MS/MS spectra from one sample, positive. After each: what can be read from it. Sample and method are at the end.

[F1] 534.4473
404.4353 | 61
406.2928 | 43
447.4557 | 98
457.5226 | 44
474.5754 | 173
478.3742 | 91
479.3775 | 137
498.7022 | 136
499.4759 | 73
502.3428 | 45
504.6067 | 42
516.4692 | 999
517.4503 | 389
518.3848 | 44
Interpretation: Best ion formula, uncertain: C33H60NO4+. This scan alone may not settle the call. Eluted at 43.2 min.

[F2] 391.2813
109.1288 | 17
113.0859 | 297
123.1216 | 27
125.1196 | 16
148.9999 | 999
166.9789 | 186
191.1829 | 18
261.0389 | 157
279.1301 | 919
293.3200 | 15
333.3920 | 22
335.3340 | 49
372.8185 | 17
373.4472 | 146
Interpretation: The ion is C24H39O4+. This scan alone may not settle the call. Some main peaks are unassigned, so the spectrum may be mixed. Eluted at 46.0 min.

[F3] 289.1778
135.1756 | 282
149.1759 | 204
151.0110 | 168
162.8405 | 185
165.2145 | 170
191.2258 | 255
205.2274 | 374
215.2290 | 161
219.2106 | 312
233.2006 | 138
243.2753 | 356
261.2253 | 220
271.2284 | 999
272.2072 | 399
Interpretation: Best ion formula, uncertain: C18H25O3+. This scan alone may not settle the call. Some main peaks are unassigned, so the spectrum may be mixed. Eluted at 44.1 min.

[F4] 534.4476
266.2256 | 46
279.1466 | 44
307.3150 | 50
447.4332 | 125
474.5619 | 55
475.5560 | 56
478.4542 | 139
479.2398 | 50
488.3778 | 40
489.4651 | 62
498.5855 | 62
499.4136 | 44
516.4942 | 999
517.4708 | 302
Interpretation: Best ion formula, uncertain: C33H60NO4+. This scan alone may not settle the call. Some main peaks are unassigned, so the spectrum may be mixed. Eluted at 44.1 min.

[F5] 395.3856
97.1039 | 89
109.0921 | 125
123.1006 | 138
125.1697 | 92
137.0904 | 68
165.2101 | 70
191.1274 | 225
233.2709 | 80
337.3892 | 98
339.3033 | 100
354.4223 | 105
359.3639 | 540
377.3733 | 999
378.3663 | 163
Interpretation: Best ion formula, uncertain: C26H51O2+. Eluted at 42.8 min.

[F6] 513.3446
345.1586 | 14
401.2213 | 222 C24H34O3P+
457.2835 | 999 C28H42O3P+ loss of C4H8
513.3462 | 165 precursor
Interpretation: Best ion formula, uncertain: C32H50O3P+. Confidence 0.72. Eluted at 42.5 min.
Possible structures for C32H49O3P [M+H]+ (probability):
CC(C)COp1oc2c(C(C)(C)C)cc(C(C)(C)C)cc2c2cc(C(C)(C)C)cc(C(C)(C)C)c2o1 12%
CCCCOp1oc2c(C(C)(C)C)cc(C(C)(C)C)cc2c2cc(C(C)(C)C)cc(C(C)(C)C)c2o1 (in silico) 8%
CC(C)COp1oc2c(CC(C)C)cc(CC(C)C)cc2c2cc(CC(C)C)cc(CC(C)C)c2o1 4%
other 76%

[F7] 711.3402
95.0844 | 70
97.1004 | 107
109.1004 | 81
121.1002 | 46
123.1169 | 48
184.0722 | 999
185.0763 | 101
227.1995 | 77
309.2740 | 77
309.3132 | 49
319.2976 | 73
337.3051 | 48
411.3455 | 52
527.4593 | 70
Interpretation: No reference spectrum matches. Formula: undetermined. By mass alone: 109.1004 C8H13+, 97.1004 C7H13+, 95.0844 C7H11+. Eluted at 43.0 min.

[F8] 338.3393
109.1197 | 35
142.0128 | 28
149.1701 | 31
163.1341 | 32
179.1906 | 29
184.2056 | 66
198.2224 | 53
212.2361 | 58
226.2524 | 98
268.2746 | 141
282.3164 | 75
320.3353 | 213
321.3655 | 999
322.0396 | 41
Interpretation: Best ion formula, uncertain: C22H44NO+. Another ion of the same compound would help confirm this. Eluted at 43.0 min.

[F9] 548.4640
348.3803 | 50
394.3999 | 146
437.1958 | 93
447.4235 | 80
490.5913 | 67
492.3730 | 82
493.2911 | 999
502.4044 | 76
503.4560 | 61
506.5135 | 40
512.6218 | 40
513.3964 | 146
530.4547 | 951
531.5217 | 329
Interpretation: Best ion formula, uncertain: C34H62NO4+. Eluted at 44.1 min.

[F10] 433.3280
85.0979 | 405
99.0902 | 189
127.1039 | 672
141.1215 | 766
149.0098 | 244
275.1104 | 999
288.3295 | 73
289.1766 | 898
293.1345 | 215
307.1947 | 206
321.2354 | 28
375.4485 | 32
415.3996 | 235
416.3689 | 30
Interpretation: Best ion formula, uncertain: C27H45O4+. Some main peaks are unassigned, so the spectrum may be mixed. Eluted at 45.0 min.

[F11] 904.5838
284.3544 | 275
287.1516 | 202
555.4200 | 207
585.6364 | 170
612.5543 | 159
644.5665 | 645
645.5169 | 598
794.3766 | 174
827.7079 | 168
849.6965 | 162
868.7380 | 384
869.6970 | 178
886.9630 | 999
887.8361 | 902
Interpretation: Best ion formula, uncertain: C47H87NO13P+. Eluted at 45.5 min.

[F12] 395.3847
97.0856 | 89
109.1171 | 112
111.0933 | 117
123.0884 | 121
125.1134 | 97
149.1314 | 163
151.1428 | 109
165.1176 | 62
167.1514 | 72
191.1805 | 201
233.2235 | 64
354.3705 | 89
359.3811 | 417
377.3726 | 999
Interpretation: The ion is C26H51O2+. This scan alone may not settle the call. Eluted at 45.2 min.

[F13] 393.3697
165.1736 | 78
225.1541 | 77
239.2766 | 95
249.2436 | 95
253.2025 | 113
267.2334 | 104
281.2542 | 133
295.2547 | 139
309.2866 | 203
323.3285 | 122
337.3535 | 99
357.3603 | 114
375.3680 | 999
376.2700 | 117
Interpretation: The ion is C26H49O2+. This scan alone may not settle the call. Some main peaks are unassigned, so the spectrum may be mixed. Eluted at 44.4 min.

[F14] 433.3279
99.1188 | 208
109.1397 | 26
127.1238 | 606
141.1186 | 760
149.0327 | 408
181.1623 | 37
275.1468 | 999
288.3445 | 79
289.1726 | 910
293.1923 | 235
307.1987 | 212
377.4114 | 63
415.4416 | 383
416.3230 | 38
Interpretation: The ion is C27H45O4+. This scan alone may not settle the call. Some main peaks are unassigned, so the spectrum may be mixed. Eluted at 46.0 min.

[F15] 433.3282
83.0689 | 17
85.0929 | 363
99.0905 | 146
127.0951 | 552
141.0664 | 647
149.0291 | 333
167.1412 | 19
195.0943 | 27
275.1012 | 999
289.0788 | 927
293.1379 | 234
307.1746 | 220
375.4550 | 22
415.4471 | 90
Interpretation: Best ion formula, uncertain: C27H45O4+. This scan alone may not settle the call. Some main peaks are unassigned, so the spectrum may be mixed. Eluted at 42.9 min.

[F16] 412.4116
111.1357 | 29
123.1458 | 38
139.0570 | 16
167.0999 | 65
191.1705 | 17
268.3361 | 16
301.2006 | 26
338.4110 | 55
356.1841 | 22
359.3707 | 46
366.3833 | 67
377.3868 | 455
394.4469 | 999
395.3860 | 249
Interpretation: Best ion formula, uncertain: C26H54NO2+. Some main peaks are unassigned, so the spectrum may be mixed. Eluted at 45.9 min.

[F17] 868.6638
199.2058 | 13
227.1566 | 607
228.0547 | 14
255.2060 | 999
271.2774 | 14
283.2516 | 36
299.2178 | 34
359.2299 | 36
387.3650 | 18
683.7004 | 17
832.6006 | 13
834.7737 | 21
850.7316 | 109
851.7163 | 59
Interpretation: Best ion formula, uncertain: C46H94NO13+. This scan alone may not settle the call. Some main peaks are unassigned, so the spectrum may be mixed. Eluted at 44.4 min.

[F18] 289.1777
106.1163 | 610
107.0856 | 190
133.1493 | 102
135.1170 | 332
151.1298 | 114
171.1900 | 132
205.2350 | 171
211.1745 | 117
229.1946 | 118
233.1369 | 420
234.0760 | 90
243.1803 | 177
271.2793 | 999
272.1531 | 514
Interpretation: Best ion formula, uncertain: C18H25O3+. This scan alone may not settle the call. Some main peaks are unassigned, so the spectrum may be mixed. Eluted at 45.1 min.

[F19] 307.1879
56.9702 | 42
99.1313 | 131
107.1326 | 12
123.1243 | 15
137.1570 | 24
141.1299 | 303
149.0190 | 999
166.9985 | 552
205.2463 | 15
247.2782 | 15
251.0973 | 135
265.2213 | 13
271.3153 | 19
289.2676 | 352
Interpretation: The ion is C18H27O4+. This scan alone may not settle the call. Some main peaks are unassigned, so the spectrum may be mixed. Eluted at 43.9 min.

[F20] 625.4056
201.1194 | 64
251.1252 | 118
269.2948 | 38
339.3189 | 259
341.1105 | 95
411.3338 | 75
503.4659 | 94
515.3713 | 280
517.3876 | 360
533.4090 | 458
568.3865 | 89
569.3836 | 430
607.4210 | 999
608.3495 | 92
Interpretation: Best ion formula, uncertain: C38H57O7+. Another ion of the same compound would help confirm this. Some main peaks are unassigned, so the spectrum may be mixed. Eluted at 44.5 min.

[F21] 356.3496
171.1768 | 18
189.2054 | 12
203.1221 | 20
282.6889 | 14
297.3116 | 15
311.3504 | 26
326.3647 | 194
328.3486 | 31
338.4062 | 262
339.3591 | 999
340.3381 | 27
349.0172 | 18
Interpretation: The ion is C22H46NO2+. Eluted at 43.2 min.

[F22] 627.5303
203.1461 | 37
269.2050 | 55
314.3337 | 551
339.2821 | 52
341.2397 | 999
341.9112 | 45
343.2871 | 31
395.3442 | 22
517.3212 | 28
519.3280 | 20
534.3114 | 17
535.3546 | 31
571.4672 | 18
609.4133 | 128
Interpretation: The ion is C41H71O4+. This scan alone may not settle the call. Some main peaks are unassigned, so the spectrum may be mixed. Eluted at 44.6 min.

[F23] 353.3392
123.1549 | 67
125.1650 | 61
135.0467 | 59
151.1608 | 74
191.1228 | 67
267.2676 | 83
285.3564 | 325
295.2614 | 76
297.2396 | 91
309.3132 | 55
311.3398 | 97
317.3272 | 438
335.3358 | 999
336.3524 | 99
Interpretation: The ion is C23H45O2+. This scan alone may not settle the call. Eluted at 44.1 min.

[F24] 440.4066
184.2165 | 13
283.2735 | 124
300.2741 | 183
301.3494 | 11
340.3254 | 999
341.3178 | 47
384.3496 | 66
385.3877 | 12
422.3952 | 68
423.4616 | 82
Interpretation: The ion is C27H54NO3+. This scan alone may not settle the call. Some main peaks are unassigned, so the spectrum may be mixed. Eluted at 44.6 min.

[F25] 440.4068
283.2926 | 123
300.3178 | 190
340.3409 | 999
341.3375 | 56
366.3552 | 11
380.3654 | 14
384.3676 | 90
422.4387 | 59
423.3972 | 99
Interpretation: The ion is C27H54NO3+. This scan alone may not settle the call. Some main peaks are unassigned, so the spectrum may be mixed. Eluted at 43.5 min.

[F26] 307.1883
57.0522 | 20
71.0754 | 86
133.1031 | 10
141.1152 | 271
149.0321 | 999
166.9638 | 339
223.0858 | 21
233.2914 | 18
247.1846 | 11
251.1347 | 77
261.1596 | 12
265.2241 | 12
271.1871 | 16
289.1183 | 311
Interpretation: The ion is C18H27O4+. This scan alone may not settle the call. Some main peaks are unassigned, so the spectrum may be mixed. Eluted at 44.9 min.

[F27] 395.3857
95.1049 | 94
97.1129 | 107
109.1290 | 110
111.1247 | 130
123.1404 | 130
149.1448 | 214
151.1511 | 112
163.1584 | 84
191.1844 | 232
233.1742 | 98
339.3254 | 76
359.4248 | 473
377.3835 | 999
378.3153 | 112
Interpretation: The ion is C26H51O2+. This scan alone may not settle the call. Some main peaks are unassigned, so the spectrum may be mixed. Eluted at 43.8 min.

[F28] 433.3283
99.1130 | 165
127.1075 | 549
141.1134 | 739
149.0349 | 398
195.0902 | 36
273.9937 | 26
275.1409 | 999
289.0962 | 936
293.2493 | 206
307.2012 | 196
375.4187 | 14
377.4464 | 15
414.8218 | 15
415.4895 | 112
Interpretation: Best ion formula, uncertain: C27H45O4+. This scan alone may not settle the call. Some main peaks are unassigned, so the spectrum may be mixed. Eluted at 43.9 min.

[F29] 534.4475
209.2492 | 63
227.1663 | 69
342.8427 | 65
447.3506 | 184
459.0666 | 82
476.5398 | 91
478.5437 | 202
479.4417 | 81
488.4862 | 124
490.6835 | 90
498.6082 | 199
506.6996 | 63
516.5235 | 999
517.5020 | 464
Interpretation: Best ion formula, uncertain: C33H60NO4+. This scan alone may not settle the call. Some main peaks are unassigned, so the spectrum may be mixed. Eluted at 45.2 min.

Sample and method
Sample origin: Homo sapiens
Acquired on: LTQ Orbitrap Velos
Treatment: mock infection
Extract: MPLEx chloroform phase (lipids)
Material: primary human microvascular endothelial cells
Method: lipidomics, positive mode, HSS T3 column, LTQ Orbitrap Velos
Time: 24 h
Dataset: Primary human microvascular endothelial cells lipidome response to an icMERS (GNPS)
Tags: omics, lipidomics, MERS-CoV
